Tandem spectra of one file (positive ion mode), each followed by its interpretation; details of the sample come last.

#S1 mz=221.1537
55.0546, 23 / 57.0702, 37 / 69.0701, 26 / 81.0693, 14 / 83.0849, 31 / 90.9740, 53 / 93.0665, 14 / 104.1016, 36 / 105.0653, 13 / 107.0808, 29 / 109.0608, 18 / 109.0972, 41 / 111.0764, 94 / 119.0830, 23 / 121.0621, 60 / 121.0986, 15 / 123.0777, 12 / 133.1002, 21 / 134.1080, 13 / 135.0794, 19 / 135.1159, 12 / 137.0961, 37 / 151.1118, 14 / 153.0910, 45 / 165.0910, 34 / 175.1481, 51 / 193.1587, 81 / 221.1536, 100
Tentative composition C14H21O2+. This spectrum alone may not be enough to confirm it. Observed at 1.7 min.

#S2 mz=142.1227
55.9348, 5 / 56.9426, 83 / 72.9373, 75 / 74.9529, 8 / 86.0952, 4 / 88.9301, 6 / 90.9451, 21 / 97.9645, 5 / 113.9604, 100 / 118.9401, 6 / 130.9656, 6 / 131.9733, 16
Reads as inorganic or metal-containing ion. Estimated probability 0.80. Observed at 1.6 min.

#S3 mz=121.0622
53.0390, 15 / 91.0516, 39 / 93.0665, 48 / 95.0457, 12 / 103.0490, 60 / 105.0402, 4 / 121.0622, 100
Precursor loses CO to 93.0665, CH2O to 91.0516. Observed at 1.6 min.

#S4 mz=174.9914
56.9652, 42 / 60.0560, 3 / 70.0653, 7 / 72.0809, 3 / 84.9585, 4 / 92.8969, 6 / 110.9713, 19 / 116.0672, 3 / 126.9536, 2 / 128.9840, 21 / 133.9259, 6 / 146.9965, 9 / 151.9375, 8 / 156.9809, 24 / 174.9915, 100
Reads as inorganic or metal-containing ion. Estimated probability 0.80. Observed at 1.5 min.

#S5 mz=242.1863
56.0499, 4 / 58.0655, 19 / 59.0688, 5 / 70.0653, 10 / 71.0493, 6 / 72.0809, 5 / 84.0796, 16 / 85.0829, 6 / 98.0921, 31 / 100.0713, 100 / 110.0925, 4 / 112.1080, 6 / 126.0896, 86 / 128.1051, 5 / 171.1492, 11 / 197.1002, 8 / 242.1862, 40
Tentative composition C12H24N3O2+. This spectrum alone may not be enough to confirm it. Observed at 1.8 min.

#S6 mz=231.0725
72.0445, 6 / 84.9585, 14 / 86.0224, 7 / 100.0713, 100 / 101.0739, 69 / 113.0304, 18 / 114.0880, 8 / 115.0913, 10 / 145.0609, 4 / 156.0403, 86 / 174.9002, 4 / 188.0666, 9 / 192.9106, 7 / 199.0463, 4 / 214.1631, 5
Tentative composition C7H11N4O5+. Another ion of the same compound would help confirm this. Observed at 1.7 min.

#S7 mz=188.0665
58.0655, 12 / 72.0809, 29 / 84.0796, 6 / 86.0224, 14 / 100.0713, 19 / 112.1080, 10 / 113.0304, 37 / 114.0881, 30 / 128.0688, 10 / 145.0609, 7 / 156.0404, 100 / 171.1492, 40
Tentative composition C6H10N3O4+. This spectrum alone may not be enough to confirm it. Observed at 1.6 min.

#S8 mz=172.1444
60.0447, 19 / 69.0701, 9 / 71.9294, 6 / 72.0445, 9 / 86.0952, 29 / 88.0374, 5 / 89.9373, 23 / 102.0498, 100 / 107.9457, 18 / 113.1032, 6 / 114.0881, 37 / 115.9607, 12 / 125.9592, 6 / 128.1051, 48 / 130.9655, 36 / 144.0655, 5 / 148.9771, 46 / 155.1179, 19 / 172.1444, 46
Tentative composition C8H18N3O+. Much of the strong signal is not assigned to this ion. Observed at 1.5 min.

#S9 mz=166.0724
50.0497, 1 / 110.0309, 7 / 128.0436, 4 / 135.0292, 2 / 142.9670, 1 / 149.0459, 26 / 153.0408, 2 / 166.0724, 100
Composition C6H8N5O+; not identified further. A better scan would help confirm this. Observed at 1.6 min.

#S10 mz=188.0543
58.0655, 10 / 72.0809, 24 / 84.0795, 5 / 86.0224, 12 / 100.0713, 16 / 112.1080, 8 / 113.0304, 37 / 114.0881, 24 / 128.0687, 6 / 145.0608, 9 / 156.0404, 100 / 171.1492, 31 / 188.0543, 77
Composition C6H7N5NaO+; not identified further. Another ion of the same compound would help confirm this. Observed at 1.6 min.

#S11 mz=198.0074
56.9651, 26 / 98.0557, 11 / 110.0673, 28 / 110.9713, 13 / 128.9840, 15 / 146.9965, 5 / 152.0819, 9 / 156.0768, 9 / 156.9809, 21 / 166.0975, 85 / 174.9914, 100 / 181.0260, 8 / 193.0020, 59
Reads as metal adduct ion. Estimated probability 0.59. Observed at 1.5 min.

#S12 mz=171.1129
55.0546, 2 C4H7+ (loss of C4H8N2O2) / 69.0700, 3 C5H9+ (loss of C3H6N2O2) / 70.0653, 3 C4H8N+ (loss of C4H7NO2) / 72.0445, 5 C3H6NO+ (loss of C5H9NO) / 82.0645, 3 C5H8N+ (loss of C3H7NO2) / 83.0849, 3 C6H11+ (loss of C2H4N2O2) / 84.0796, 4 C5H10N+ (loss of C3H5NO2) / 89.0690, 4 / 100.0713, 9 / 111.0876, 8 / 129.0276, 2 / 139.0866, 45 C7H11N2O+ (loss of CH4O) / 171.1128, 100 C8H15N2O2+ (precursor)
C8H15N2O2+; most likely C8H14N2O2 as [M+H]+. No structure assigned. Estimated probability 0.82. Observed at 1.6 min.

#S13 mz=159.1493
55.9348, 20 / 57.0339, 5 C3H5O+ (loss of C5H14N2) / 69.0701, 6 C5H9+ (loss of C3H10N2O) / 72.9372, 10 / 86.0588, 10 C4H8NO+ (*CNC(=O)CC) / 86.0952, 100 C5H12N+ (*CCCCCN) / 103.1177, 5 / 113.9604, 6 / 128.9489, 18 / 135.9454, 10 / 142.1227, 39 / 146.9614, 5 / 159.1492, 37 C8H19N2O+ (precursor)
Likely C3:0 Cadaverine, CCC(=O)NCCCCCN (C8H18N2O, [M+H]+). Estimated probability 0.82. Observed at 1.7 min.
Possible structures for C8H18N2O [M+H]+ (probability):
C3:0 Cadaverine, CCC(=O)NCCCCCN, p=0.82
something else, p=0.18

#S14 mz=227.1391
84.0796, 100 C5H10N+ (loss of C6H9NO3) / 90.9740, 6 / 167.0815, 14 / 209.0921, 8 / 227.1390, 30 C11H19N2O3+ (precursor)
Tentative composition C11H19N2O3+. A better scan would help confirm this. Estimated probability 0.74. Observed at 1.6 min.

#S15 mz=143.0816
56.9426, 7 / 57.9431, 4 / 72.0809, 50 C4H10N+ (loss of C2HNO2) / 72.9373, 6 / 73.9378, 4 / 97.0718, 12 / 99.0873, 7 / 113.9603, 3 / 114.9610, 4 / 114.9635, 4 / 143.0816, 100 C6H11N2O2+ (precursor)
C6H11N2O2+; most likely C6H10N2O2 as [M+H]+. No structure assigned. A better scan would help confirm this. Estimated probability 0.78. Observed at 1.7 min.

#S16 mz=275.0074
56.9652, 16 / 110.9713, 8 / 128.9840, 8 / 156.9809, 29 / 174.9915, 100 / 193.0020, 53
Reads as metal adduct ion. Estimated probability 0.89. Observed at 1.5 min.

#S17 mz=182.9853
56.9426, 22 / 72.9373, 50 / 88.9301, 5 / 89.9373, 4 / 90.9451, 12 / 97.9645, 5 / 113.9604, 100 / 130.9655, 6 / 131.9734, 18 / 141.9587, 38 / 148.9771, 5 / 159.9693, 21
Reads as inorganic or metal-containing ion. Estimated probability 0.80. Observed at 1.6 min.

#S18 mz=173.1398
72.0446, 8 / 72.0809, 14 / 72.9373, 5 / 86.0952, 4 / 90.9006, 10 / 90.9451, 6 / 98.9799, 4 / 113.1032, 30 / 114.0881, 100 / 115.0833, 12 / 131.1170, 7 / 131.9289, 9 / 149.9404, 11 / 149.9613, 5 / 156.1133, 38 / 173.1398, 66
Tentative composition C7H17N4O+. This spectrum alone may not be enough to confirm it. Much of the strong signal is not assigned to this ion. Observed at 1.6 min.

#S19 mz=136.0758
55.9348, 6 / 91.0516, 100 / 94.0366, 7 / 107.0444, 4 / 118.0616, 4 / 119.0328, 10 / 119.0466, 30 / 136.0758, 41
Tentative composition C8H10NO+. May be an in-source fragment. Observed at 1.5 min.

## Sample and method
Organism: Caenorhabditis elegans
Mass spectrometer: Q Exactive HF
Run details: genotype: cest-33 mutant; method: positive ion mode; material: worm body (endo-metabolome)
Study: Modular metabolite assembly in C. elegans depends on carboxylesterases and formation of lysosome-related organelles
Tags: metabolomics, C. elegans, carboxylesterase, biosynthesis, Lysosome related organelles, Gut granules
